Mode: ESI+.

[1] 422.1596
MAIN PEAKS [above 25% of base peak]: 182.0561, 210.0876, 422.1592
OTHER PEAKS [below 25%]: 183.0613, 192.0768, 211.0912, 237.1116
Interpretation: Likely formula C19H24ClN5O4 ([M+H]+, ion C19H25ClN5O4+). Confidence 0.85. Observed at 88 s.
Structure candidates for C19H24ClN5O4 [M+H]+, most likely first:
- O=c1n(CCCN2CCN(c3ccc(O)c(Cl)c3)CC2)nc2n1C=CC(O)C2O 50%
- other 50%
Annotated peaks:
- m/z 422.1592 C19H25ClN5O4+ (precursor)
- m/z 192.0768 C9H10N3O2+
- m/z 182.0561 C7H8N3O3+

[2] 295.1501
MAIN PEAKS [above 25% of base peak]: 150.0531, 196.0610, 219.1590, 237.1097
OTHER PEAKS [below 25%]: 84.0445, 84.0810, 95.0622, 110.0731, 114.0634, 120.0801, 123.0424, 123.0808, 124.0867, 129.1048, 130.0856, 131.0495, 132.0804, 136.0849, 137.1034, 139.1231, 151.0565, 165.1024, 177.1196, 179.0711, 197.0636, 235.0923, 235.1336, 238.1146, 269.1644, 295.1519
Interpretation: Fragments with one fitting formula: 139.1231 C8H15N2+, 84.0445 C4H6NO+. Formula: undetermined. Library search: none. Observed at 57 s.

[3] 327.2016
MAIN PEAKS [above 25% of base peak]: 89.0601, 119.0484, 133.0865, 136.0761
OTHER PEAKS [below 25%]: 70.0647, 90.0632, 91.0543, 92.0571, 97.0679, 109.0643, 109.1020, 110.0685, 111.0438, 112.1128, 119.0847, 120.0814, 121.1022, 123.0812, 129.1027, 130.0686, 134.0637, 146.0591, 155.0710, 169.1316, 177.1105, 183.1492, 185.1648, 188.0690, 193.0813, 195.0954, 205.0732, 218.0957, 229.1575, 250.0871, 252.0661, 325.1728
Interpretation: Fragments with one fitting formula: 121.1022 C9H13+, 120.0814 C8H10N+, 112.1128 C7H14N+, 109.1020 C8H13+, 91.0543 C7H7+, 89.0601 C4H9O2+, 70.0647 C4H8N+. Often a marker: 89.0601 (polyethylene glycol unit); isomers are possible. Formula: undetermined. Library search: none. Observed at 187 s.

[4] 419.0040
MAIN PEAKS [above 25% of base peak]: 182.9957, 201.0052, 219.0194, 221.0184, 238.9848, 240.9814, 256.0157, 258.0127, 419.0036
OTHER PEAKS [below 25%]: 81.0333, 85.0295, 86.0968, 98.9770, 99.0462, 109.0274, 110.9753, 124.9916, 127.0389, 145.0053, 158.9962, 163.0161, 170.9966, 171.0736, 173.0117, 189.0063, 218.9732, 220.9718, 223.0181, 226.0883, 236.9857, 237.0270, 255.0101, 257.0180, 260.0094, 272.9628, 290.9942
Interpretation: [M+Na]+ of C12H19Cl3O8; probably Sucralose, OCC1OC(OC2(CCl)OC(CCl)C(O)C2O)C(O)C(O)C1Cl or a near isomer. Confidence 0.77. Observed at 178 s.
Structure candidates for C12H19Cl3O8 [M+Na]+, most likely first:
- OCC1OC(CCl)(OC2OC(CCl)C(Cl)C(O)C2O)C(O)C1O 6%
- Sucralose, OCC1OC(OC2(CCl)OC(CCl)C(O)C2O)C(O)C(O)C1Cl 6%
- OCC1(OC2OC(CCl)C(Cl)C(O)C2O)OC(CCl)C(O)C1O 5%
- OC1C(CCl)OC(OC2(CCl)OC(CCl)C(O)C2O)C(O)C1O 4%
- other 79%
Annotated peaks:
- m/z 419.0036 C12H19Cl3NaO8+ (precursor)
- m/z 290.9942 C9H14Cl3O4+ (C3H5NaO4 lost)
- m/z 238.9848 C6H10Cl2NaO4+ (C6H9ClO4 lost)
- m/z 223.0181 C11H8ClO3+ (CH11Cl2NaO5 lost)
- m/z 221.0184 C6H11ClNaO5+ (C6H8Cl2O3 lost)
- m/z 127.0389 C6H7O3+
- m/z 124.9916 C4H7Cl2+
- m/z 110.9753 C3H5Cl2+
- m/z 98.9770 C2H5Cl2+
- m/z 85.0295 C4H5O2+
- m/z 81.0333 C5H5O+

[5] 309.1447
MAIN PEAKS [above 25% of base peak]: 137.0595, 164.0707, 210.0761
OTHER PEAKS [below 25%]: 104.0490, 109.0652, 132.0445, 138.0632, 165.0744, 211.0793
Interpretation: Likely formula C15H20N2O5 ([M+H]+, ion C15H21N2O5+). Confidence 0.85. Observed at 152 s.
Annotated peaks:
- m/z 210.0761 C10H12NO4+ (C5H9NO lost)
- m/z 164.0707 C9H10NO2+ (C6H11NO3 lost)
- m/z 137.0595 C8H9O2+ (C7H12N2O3 lost)

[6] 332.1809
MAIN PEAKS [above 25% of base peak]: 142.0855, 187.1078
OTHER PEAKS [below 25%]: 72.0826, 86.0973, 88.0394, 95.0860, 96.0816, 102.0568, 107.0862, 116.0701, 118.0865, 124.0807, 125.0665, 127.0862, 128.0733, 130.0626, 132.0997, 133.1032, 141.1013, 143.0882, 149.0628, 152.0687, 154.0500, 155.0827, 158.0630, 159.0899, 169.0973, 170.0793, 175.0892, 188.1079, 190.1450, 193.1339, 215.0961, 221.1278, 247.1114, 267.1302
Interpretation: Tentatively Asp-Val-Val, CC(C)C(NC(=O)C(NC(=O)C(N)CC(=O)O)C(C)C)C(=O)O or a related isomer (C14H25N3O6, [M+H]+). Confidence 0.58. Observed at 62 s.
Structure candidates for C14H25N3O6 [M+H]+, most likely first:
- Asp-Val-Val, CC(C)C(NC(=O)C(NC(=O)C(N)CC(=O)O)C(C)C)C(=O)O 58%
- Val-Asp-Val, CC(C)C(N)C(=O)NC(CC(=O)O)C(=O)NC(C(=O)O)C(C)C 3%
- other 39%
Annotated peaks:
- m/z 221.1278 C12H17N2O2+ (C2H9NO4 lost)
- m/z 193.1339 C11H17N2O+ (C3H9NO5 lost)
- m/z 190.1450 C9H20NO3+ (C5H6N2O3 lost)
- m/z 188.1079 C12H14NO+ (C2H12N2O5 lost)
- m/z 187.1078 C8H15N2O3+ (C6H11NO3 lost)
- m/z 169.0973 C8H13N2O2+ (C6H13NO4 lost)
- m/z 155.0827 C7H11N2O2+ (C7H15NO4 lost)
- m/z 154.0500 C7H8NO3+ (C7H18N2O3 lost)
- m/z 142.0855 C7H12NO2+ (C7H14N2O4 lost)
- m/z 141.1013 C7H13N2O+ (C7H13NO5 lost)
- m/z 127.0862 C6H11N2O+
- m/z 118.0865 C5H12NO2+
- m/z 116.0701 C5H10NO2+
- m/z 107.0862 C8H11+
- m/z 96.0816 C6H10N+
- m/z 95.0860 C7H11+
- m/z 88.0394 C3H6NO2+
- m/z 86.0973 C5H12N+

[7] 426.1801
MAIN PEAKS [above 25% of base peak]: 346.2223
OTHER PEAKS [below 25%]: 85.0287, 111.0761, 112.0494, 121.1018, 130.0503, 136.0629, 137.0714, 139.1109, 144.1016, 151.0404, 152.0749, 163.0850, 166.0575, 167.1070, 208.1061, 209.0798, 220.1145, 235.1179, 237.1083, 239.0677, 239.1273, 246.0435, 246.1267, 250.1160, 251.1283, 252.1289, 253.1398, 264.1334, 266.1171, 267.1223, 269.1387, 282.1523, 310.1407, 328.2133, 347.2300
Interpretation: Mass differences fit SO3 to 346.2223. Fragments with one fitting formula: 121.1018 C9H13+, 85.0287 C4H5O2+. Formula: undetermined. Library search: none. Observed at 50 s.

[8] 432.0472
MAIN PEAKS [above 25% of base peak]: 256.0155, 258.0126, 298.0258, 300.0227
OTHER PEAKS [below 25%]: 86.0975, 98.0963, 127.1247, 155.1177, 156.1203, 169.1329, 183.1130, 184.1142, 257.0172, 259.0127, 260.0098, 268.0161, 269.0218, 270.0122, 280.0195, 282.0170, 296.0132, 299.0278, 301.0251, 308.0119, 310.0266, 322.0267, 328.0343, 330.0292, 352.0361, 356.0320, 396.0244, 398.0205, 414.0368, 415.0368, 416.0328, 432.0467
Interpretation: Tentatively Nc1nnc(-c2cccc(Cl)c2Cl)c(NC2OC(C(=O)O)C(O)C(O)C2O)n1 (C15H15Cl2N5O6, [M+H]+). Confidence 0.66. Observed at 165 s.
Structure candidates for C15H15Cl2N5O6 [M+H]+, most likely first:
- Nc1nnc(-c2cccc(Cl)c2Cl)c(NC2OC(C(=O)O)C(O)C(O)C2O)n1 66%
- Nc1nc(NC2OC(C(=O)O)C(O)C(O)C2O)nnc1-c1cccc(Cl)c1Cl 6%
- other 28%
Annotated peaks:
- m/z 432.0467 C15H16Cl2N5O6+ (precursor)
- m/z 414.0368 C15H14Cl2N5O5+ (H2O lost)
- m/z 256.0155 C9H8Cl2N5+ (C6H8O6 lost)
- m/z 183.1130 C9H15N2O2+
- m/z 86.0975 C5H12N+

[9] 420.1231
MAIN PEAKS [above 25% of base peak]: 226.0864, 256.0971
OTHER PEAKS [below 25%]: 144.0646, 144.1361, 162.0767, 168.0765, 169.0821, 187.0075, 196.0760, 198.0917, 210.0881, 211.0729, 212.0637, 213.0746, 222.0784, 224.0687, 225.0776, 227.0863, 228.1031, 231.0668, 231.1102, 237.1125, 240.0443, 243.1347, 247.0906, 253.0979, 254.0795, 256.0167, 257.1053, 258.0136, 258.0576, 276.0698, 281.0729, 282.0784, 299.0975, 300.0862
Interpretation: Candidate ion formulas, none certain: C19H22N3O6S+ 0.41. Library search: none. Observed at 165 s.

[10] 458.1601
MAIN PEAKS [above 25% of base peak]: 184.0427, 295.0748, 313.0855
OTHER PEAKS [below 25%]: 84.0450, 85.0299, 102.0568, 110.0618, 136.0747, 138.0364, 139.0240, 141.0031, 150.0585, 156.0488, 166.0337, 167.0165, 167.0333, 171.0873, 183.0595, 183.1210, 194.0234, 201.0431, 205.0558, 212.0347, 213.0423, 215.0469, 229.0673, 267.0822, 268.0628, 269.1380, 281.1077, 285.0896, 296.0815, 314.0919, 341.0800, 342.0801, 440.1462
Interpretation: Best ion formula, uncertain: C19H28N3O8S+. Confidence 0.60. Observed at 138 s.
Annotated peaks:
- m/z 440.1462 C19H26N3O7S+ (H2O lost)
- m/z 342.0801 C18H16NO4S+ (CH12N2O4 lost)
- m/z 341.0800 C14H17N2O6S+ (C5H11NO2 lost)
- m/z 314.0919 C10H20NO8S+ (C9H8N2 lost)
- m/z 313.0855 C13H17N2O5S+ (C6H11NO3 lost)
- m/z 296.0815 C10H18NO7S+ (C9H10N2O lost)
- m/z 295.0748 C13H15N2O4S+ (C6H13NO4 lost)
- m/z 285.0896 C12H17N2O4S+ (C7H11NO4 lost)
- m/z 281.1077 C11H21O6S+ (C8H7N3O2 lost)
- m/z 268.0628 C12H14NO4S+ (C7H14N2O4 lost)
- m/z 213.0423 C6H13O6S+
- m/z 201.0431 C5H13O6S+
- m/z 184.0427 C8H10NO2S+
- m/z 183.1210 C11H19S+
- m/z 183.0595 C8H11N2OS+
- m/z 167.0333 C8H7O4+
- m/z 167.0165 C8H7O2S+
- m/z 156.0488 C7H10NOS+
- m/z 141.0031 C2H5O7+
- m/z 139.0240 C3H7O6+
- m/z 138.0364 C7H8NS+
- m/z 136.0747 C8H10NO+
- m/z 85.0299 C4H5O2+
- m/z 84.0450 C4H6NO+

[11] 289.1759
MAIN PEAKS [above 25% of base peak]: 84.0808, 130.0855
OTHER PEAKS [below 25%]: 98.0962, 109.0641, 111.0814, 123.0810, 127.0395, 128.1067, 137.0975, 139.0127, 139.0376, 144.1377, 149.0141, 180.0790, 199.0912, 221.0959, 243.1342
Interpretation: Likely formula C13H24N2O5 ([M+H]+, ion C13H25N2O5+). A better scan would help confirm this. Confidence 0.93. Observed at 113 s.
Annotated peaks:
- m/z 243.1342 C11H19N2O4+ (C2H6O lost)
- m/z 144.1377 C8H18NO+ (C5H7NO4 lost)
- m/z 139.0127 C5H3N2O3+ (C8H22O2 lost)
- m/z 137.0975 C9H13O+ (C4H12N2O4 lost)
- m/z 130.0855 C6H12NO2+ (C7H13NO3 lost)
- m/z 128.1067 C7H14NO+ (C6H11NO4 lost)
- m/z 127.0395 C6H7O3+ (C7H18N2O2 lost)
- m/z 123.0810 C8H11O+ (C5H14N2O4 lost)
- m/z 111.0814 C7H11O+ (C6H14N2O4 lost)
- m/z 109.0641 C7H9O+ (C6H16N2O4 lost)
- m/z 98.0962 C6H12N+ (C7H13NO5 lost)
- m/z 84.0808 C5H10N+

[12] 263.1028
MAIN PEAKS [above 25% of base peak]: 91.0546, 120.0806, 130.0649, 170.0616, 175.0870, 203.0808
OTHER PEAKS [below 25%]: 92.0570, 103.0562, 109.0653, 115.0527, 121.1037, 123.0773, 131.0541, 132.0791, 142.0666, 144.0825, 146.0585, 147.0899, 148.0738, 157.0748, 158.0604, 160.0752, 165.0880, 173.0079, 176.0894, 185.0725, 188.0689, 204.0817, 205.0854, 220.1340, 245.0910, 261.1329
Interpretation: Tentatively O=C(O)CC1NC(=O)C(Cc2ccccc2)NC1=O or a related isomer (C13H14N2O4, [M+H]+). Likely class: Carboxylic acids and derivatives. Confidence 0.68. Observed at 108 s.
Structure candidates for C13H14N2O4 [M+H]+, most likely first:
- O=C(O)CC1NC(=O)C(Cc2ccccc2)NC1=O 68%
- 6-amino-3-benzyl-1,4-oxazocane-2,5,8-trione, NC1CC(=O)OC(=O)C(Cc2ccccc2)NC1=O 4%
- other 28%
Annotated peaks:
- m/z 245.0910 C13H13N2O3+ (H2O lost)
- m/z 203.0808 C11H11N2O2+ (C2H4O2 lost)
- m/z 185.0725 C11H9N2O+ (C2H6O3 lost)
- m/z 175.0870 C10H11N2O+ (C3H4O3 lost)
- m/z 170.0616 C11H8NO+ (C2H7NO3 lost)
- m/z 160.0752 C10H10NO+ (C3H5NO3 lost)
- m/z 158.0604 C10H8NO+ (C3H7NO3 lost)
- m/z 157.0748 C10H9N2+ (C3H6O4 lost)
- m/z 142.0666 C10H8N+ (C3H7NO4 lost)
- m/z 130.0649 C9H8N+ (C4H7NO4 lost)
- m/z 120.0806 C8H10N+ (C5H5NO4 lost)
- m/z 109.0653 C7H9O+ (C6H6N2O3 lost)
- m/z 91.0546 C7H7+ (C6H8N2O4 lost)

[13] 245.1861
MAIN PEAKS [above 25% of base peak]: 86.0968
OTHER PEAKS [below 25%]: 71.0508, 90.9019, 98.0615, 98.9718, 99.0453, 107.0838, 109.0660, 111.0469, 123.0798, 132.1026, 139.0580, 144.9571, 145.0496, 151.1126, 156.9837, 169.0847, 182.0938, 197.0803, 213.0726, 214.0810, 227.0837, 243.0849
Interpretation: Likely formula C12H24N2O3 ([M+H]+, ion C12H25N2O3+). Confidence 0.87. Observed at 183 s.
Structure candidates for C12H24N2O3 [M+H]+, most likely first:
- Leucylleucine, CC(C)CC(N)C(=O)NC(CC(C)C)C(=O)O 17%
- H-Leu-Ile-OH, CCC(C)C(NC(=O)C(N)CC(C)C)C(=O)O 6%
- other 77%
Annotated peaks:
- m/z 151.1126 C10H15O+ (C2H10N2O2 lost)
- m/z 132.1026 C6H14NO2+ (C6H11NO lost)
- m/z 123.0798 C8H11O+ (C4H14N2O2 lost)
- m/z 109.0660 C7H9O+ (C5H16N2O2 lost)
- m/z 99.0453 C5H7O2+ (C7H18N2O lost)
- m/z 98.0615 C5H8NO+ (C7H17NO2 lost)
- m/z 86.0968 C5H12N+ (C7H13NO3 lost)

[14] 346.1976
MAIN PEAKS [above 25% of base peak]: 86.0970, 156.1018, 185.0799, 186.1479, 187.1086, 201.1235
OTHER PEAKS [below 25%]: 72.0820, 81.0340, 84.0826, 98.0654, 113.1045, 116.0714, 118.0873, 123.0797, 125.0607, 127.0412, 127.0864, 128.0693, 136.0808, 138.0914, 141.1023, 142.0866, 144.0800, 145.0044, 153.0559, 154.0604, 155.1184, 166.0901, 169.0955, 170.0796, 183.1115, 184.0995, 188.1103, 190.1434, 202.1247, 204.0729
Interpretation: Best ion formula, uncertain: C15H28N3O6+. Confidence 0.56. Observed at 177 s.
Structure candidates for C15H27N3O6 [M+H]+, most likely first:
- Leu-Asp-Val, CC(C)CC(N)C(=O)NC(CC(=O)O)C(=O)NC(C(=O)O)C(C)C 22%
- Asp-Ile-Val, CCC(C)C(NC(=O)C(N)CC(=O)O)C(=O)NC(C(=O)O)C(C)C 7%
- Asp-Leu-Val, CC(C)CC(NC(=O)C(N)CC(=O)O)C(=O)NC(C(=O)O)C(C)C 6%
- Ile-Asp-Val, CCC(C)C(N)C(=O)NC(CC(=O)O)C(=O)NC(C(=O)O)C(C)C 4%
- Val-Asp-Ile, CCC(C)C(NC(=O)C(CC(=O)O)NC(=O)C(N)C(C)C)C(=O)O 3%
- other 58%
Annotated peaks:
- m/z 201.1235 C9H17N2O3+ (C6H11NO3 lost)
- m/z 190.1434 C9H20NO3+ (C6H8N2O3 lost)
- m/z 187.1086 C8H15N2O3+ (C7H13NO3 lost)
- m/z 186.1479 C10H20NO2+ (C5H8N2O4 lost)
- m/z 183.1115 C9H15N2O2+ (C6H13NO4 lost)
- m/z 156.1018 C8H14NO2+ (C7H14N2O4 lost)
- m/z 155.1184 C8H15N2O+ (C7H13NO5 lost)
- m/z 154.0604 C6H8N3O2+ (C9H20O4 lost)
- m/z 153.0559 C8H9O3+ (C7H19N3O3 lost)
- m/z 144.0800 C10H10N+
- m/z 142.0866 C7H12NO2+
- m/z 141.1023 C7H13N2O+
- m/z 138.0914 C8H12NO+
- m/z 127.0864 C6H11N2O+
- m/z 125.0607 C7H9O2+
- m/z 123.0797 C8H11O+
- m/z 118.0873 C5H12NO2+
- m/z 116.0714 C5H10NO2+
- m/z 86.0970 C5H12N+
- m/z 81.0340 C5H5O+
- m/z 72.0820 C4H10N+

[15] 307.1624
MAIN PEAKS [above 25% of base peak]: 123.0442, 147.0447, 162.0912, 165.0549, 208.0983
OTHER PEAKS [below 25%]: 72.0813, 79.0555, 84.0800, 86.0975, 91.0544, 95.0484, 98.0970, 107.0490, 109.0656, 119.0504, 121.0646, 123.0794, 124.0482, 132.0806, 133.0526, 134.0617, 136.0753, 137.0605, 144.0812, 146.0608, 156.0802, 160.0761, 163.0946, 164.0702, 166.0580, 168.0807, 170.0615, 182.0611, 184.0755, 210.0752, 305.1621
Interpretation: Fragments with one fitting formula: 98.0970 C6H12N+, 91.0544 C7H7+, 84.0800 C5H10N+, 79.0555 C6H7+, 72.0813 C4H10N+. Formula: undetermined. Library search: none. Observed at 94 s.

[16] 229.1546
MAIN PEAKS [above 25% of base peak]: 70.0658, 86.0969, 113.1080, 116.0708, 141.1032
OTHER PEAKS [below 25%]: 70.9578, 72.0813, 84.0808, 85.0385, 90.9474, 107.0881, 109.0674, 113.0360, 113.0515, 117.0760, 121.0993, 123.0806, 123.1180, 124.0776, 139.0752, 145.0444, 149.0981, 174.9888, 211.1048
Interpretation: Likely formula C11H20N2O3 ([M+H]+, ion C11H21N2O3+). Confidence 0.89. Observed at 82 s.
Structure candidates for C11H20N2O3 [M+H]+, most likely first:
- Leucylproline, CC(C)CC(N)C(=O)N1CCCC1C(=O)O 30%
- H-Ile-Pro-OH, CCC(C)C(N)C(=O)N1CCCC1C(=O)O 15%
- other 55%
Annotated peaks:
- m/z 141.1032 C7H13N2O+ (C4H8O2 lost)
- m/z 139.0752 C8H11O2+ (C3H10N2O lost)
- m/z 123.1180 C9H15+ (C2H6N2O3 lost)
- m/z 123.0806 C8H11O+ (C3H10N2O2 lost)
- m/z 116.0708 C5H10NO2+ (C6H11NO lost)
- m/z 113.1080 C6H13N2+ (C5H8O3 lost)
- m/z 113.0360 C4H5N2O2+ (C7H16O lost)
- m/z 86.0969 C5H12N+ (C6H9NO3 lost)
- m/z 85.0385 C3H5N2O+ (C8H16O2 lost)
- m/z 84.0808 C5H10N+ (C6H11NO3 lost)
- m/z 72.0813 C4H10N+ (C7H11NO3 lost)
- m/z 70.0658 C4H8N+ (C7H13NO3 lost)

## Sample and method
Organism: Homo sapiens
MS platform: maXis
Material: feces (swab extract)
Extract: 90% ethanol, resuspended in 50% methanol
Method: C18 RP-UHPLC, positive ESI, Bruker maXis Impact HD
Study: feeding study
Keywords: human, fecal, swab wash test
MassIVE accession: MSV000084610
